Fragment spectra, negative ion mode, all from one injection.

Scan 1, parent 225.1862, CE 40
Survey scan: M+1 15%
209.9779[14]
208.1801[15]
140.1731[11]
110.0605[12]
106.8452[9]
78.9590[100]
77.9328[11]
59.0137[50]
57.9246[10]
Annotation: The ion is C14H25O2-. This scan alone may not settle the call. Much of the strong signal is not assigned to this ion. It comes off at 1.3 min.

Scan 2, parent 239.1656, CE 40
239.1655[41] = C14H23O3- precursor
223.0285[21]
195.1393[6] = C12H19O2- (loss of C2H4O)
177.1651[3]
126.0924[21]
85.0658[5] = C5H9O- (loss of C9H14O2)
59.0137[100] = C2H3O2- (loss of C12H20O)
Annotation: Ion formula probably C14H23O3-. Another ion of the same compound would help confirm this. Estimated probability 0.82. The spectrum may be mixed. It comes off at 1.3 min.

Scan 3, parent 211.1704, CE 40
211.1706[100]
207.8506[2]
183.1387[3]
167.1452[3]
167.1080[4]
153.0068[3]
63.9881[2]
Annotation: Likely formula C13H24O2 ([M-H]-, ion C13H23O2-). It comes off at 1.3 min.

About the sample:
Instrument: Thermo Q Exactive HF-X Orbitrap
Sample metadata: method: negative ion data-dependent MS/MS; run type: pooled QC; chromatography: HILIC; SeQuant ZIC- pHILIC (150 x 2.1mm,5um); material: Blood (serum)
Title: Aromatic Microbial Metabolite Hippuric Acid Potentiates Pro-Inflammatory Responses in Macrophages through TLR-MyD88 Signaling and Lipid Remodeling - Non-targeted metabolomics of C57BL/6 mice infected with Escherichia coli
